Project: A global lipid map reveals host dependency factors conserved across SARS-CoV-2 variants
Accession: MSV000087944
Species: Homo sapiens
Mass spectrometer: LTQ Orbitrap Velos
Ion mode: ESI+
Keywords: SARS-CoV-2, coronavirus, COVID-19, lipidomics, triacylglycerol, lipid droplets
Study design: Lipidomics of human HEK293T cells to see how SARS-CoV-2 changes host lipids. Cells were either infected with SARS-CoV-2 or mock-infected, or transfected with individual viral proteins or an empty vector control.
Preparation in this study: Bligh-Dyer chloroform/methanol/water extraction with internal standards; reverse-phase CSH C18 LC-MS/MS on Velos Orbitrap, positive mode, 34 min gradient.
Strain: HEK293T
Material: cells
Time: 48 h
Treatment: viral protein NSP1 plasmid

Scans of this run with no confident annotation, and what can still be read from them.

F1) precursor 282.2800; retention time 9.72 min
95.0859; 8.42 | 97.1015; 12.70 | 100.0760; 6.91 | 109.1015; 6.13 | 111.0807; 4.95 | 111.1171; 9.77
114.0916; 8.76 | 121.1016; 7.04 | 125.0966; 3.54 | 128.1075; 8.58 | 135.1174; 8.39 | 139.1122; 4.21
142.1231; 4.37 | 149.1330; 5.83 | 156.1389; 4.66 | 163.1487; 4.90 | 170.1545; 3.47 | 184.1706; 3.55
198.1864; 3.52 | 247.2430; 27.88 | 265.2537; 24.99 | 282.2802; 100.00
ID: Tentatively the lipid FA 18:1 amide (C18H35NO, [M+H]+).
Peaks: 282.2802 precursor; 265.2537 C18H33O+ (loss of NH3); 247.2430 C18H31+ (loss of H2O + NH3); 198.1864 C12H24NO+ (loss of C6H12); 184.1706 C11H22NO+ (loss of C7H14); 170.1545 C10H20NO+; 156.1389 C9H18NO+; 149.1330 C11H17+; 142.1231 C8H16NO+; 139.1122 C9H15O+; 135.1174 C10H15+; 128.1075 C7H14NO+; 125.0966 C8H13O+; 121.1016 C9H13+; 114.0916 C6H12NO+; 111.1171 C8H15+; 111.0807 C7H11O+; 109.1015 C8H13+; 100.0760 C5H10NO+; 97.1015 C7H13+; 95.0859 C7H11+

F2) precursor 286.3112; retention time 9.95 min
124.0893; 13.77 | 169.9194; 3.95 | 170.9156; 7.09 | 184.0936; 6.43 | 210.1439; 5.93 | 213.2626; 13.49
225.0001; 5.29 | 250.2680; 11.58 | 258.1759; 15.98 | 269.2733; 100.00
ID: Tentative composition C18H40NO+.

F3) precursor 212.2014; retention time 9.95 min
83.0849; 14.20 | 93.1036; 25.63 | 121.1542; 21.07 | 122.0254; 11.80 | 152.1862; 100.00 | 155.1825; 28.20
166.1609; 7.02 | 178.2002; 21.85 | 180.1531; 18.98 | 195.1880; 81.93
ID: Tentative composition C13H26NO+. Much of the strong signal is not assigned to this ion.

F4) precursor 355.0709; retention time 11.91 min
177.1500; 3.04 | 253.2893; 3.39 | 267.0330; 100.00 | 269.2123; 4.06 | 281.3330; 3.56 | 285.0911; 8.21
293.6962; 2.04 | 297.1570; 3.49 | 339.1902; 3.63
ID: Reads as siloxane background ion. A better scan would help confirm this.

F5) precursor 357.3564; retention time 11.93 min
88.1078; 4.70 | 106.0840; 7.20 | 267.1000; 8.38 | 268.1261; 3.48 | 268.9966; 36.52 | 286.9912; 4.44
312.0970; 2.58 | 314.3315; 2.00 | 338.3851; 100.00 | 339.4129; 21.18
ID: Tentative composition C22H46NO2+. What was isolated is the M+1 isotope of that ion.

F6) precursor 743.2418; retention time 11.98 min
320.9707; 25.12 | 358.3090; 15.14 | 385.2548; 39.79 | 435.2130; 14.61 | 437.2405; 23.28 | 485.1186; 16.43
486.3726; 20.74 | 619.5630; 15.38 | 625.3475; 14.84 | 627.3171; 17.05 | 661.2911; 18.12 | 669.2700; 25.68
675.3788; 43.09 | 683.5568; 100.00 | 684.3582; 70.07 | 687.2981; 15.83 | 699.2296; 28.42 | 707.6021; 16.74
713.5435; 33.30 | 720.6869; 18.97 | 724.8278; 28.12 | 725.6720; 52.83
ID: Tentative composition C33H43O19+. A better scan would help confirm this. Much of the strong signal is not assigned to this ion.

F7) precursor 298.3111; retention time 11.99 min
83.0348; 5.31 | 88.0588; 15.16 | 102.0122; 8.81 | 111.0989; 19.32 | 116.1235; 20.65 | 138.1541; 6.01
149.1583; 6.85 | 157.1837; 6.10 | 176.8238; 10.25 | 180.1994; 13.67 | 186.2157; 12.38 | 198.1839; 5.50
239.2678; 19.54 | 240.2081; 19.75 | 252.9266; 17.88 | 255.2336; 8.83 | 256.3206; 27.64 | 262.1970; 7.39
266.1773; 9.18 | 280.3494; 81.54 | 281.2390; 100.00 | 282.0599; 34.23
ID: Tentative composition C19H40NO+. Much of the strong signal is not assigned to this ion.

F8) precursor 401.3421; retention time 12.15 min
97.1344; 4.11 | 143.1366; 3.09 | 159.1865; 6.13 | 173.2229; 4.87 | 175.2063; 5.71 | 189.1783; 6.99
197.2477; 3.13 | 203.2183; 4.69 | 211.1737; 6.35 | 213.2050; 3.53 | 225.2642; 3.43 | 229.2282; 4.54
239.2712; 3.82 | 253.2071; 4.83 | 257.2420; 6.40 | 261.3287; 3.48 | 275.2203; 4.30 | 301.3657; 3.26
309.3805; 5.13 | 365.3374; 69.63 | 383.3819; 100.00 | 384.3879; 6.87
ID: Tentative composition C27H45O2+. A better scan would help confirm this. Much of the strong signal is not assigned to this ion.

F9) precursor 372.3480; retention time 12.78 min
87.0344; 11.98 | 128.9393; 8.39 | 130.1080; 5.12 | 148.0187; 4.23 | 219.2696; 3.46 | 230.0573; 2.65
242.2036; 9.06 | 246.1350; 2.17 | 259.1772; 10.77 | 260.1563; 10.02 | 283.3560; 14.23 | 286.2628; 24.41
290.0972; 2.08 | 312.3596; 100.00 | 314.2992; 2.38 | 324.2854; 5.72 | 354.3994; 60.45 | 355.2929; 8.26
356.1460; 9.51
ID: Tentative composition C22H46NO3+.

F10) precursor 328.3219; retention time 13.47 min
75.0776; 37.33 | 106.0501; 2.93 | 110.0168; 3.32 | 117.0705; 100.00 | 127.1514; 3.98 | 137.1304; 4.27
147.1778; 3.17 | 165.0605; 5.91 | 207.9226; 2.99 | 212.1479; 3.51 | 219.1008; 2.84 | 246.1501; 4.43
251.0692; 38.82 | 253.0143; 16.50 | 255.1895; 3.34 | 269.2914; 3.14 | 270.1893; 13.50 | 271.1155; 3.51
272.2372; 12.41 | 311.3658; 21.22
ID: Ion formula C20H42NO2+; adduct and structure open. Much of the strong signal is not assigned to this ion.

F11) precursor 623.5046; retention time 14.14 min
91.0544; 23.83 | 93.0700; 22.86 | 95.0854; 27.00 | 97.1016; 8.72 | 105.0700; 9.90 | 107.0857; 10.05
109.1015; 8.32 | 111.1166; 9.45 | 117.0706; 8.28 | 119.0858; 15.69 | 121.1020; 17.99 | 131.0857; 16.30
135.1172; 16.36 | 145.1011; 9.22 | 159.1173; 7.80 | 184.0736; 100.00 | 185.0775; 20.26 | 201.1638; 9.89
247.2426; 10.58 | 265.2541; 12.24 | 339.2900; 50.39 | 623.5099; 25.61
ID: Candidate ion formulas, none certain: C41H67O4+, score 0.87. If C41H67O4+: fragment formulas: 339.2900 C21H39O3+, 265.2541 C18H33O+, 247.2426 C18H31+, 201.1638 C15H21+, 159.1173 C12H15+, 145.1011 C11H13+, 135.1172 C10H15+, 131.0857 C10H11+, 121.1020 C9H13+, 119.0858 C9H11+, 117.0706 C9H9+, 111.1166 C8H15+, 109.1015 C8H13+, 107.0857 C8H11+, 105.0700 C8H9+, 97.1016 C7H13+, 95.0854 C7H11+, 93.0700 C7H9+, 91.0544 C7H7+. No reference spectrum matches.

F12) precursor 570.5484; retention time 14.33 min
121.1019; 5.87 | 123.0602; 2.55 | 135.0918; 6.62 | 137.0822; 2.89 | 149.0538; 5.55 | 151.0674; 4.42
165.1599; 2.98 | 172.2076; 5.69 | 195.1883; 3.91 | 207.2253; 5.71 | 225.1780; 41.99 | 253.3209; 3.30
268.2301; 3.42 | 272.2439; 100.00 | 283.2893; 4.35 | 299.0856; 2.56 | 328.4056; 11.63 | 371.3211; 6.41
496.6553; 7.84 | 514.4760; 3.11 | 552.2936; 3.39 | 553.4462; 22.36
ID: Fragments with one fitting formula: 135.0918 C8H11N2+, 121.1019 C9H13+. No formula scored well. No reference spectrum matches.

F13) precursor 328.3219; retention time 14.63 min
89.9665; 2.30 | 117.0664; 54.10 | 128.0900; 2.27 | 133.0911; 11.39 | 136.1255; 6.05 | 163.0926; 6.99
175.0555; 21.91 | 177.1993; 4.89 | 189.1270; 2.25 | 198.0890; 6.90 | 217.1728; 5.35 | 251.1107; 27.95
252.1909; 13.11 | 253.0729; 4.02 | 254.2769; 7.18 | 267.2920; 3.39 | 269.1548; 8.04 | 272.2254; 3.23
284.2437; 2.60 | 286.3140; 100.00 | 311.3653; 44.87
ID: Tentative composition C20H42NO2+. Much of the strong signal is not assigned to this ion.

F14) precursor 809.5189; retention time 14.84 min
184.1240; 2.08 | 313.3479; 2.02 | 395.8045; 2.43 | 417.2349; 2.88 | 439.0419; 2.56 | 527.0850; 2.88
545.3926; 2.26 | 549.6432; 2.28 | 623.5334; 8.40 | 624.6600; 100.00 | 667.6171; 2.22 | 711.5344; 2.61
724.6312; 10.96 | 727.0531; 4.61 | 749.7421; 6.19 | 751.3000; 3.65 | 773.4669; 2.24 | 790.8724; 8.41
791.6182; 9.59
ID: Tentative composition C41H78O13P+. Another ion of the same compound would help confirm this. Much of the strong signal is not assigned to this ion.

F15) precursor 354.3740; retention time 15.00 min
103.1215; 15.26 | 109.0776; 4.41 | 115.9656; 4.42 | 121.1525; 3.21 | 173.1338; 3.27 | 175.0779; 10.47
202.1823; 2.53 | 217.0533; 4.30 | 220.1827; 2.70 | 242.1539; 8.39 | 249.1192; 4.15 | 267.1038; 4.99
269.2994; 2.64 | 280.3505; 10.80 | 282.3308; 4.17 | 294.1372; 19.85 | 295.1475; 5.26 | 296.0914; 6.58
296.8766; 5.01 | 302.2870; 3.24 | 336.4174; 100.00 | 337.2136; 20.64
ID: Tentative composition C23H48NO+. A better scan would help confirm this. Much of the strong signal is not assigned to this ion.

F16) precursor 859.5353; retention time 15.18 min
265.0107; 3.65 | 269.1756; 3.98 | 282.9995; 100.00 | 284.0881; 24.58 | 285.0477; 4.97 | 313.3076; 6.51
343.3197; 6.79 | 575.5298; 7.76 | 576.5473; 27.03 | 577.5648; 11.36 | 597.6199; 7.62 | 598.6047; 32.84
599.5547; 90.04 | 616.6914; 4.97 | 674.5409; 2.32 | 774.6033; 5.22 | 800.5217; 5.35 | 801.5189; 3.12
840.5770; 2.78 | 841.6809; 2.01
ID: Tentative composition C45H80O13P+. A better scan would help confirm this.
Peaks: 598.6047 C42H78O+•

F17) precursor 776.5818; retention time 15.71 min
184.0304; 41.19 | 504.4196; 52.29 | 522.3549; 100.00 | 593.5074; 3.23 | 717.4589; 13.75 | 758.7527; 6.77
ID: Tentative composition C42H83NO9P+.
Peaks: 522.3549 C26H53NO7P+; 504.4196 C28H59NO4P+

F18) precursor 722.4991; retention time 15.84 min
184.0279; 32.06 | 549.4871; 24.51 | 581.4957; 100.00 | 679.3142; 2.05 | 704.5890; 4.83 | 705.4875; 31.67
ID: Tentative composition C37H73NO10P+. A better scan would help confirm this.
Peaks: 549.4871 C35H65O4+; 184.0279 C8H9O3P+•

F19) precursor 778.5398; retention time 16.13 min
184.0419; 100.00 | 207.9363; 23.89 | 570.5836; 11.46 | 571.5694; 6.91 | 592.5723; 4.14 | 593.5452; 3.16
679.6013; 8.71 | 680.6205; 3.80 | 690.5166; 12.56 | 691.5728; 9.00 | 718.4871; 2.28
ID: Tentative composition C44H77NO8P+.

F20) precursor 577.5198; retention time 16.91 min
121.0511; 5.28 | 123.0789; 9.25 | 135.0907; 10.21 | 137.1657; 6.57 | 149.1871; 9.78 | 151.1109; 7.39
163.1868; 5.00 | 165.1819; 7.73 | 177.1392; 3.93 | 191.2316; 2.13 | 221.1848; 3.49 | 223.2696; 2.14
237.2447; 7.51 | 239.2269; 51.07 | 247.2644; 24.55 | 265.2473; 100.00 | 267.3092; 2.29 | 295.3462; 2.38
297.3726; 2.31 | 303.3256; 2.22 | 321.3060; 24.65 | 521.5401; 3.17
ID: Tentative composition C37H69O4+. A better scan would help confirm this. Much of the strong signal is not assigned to this ion.

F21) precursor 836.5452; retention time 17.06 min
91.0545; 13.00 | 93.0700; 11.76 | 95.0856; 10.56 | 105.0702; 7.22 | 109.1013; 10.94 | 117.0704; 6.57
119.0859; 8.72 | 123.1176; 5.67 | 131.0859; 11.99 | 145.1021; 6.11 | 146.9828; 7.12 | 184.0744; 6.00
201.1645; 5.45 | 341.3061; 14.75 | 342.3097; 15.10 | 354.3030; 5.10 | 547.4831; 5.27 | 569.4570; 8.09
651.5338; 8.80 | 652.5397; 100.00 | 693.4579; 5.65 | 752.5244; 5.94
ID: Ion formula C46H79NO10P+; adduct and structure open.

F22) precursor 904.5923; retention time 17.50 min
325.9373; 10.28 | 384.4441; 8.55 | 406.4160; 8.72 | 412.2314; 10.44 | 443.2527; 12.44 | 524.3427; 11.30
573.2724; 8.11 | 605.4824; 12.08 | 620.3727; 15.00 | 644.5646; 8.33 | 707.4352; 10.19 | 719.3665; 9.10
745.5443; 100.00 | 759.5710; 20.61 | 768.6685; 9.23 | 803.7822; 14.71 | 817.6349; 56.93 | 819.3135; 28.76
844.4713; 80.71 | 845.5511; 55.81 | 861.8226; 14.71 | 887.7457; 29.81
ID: Tentative composition C47H87NO13P+.
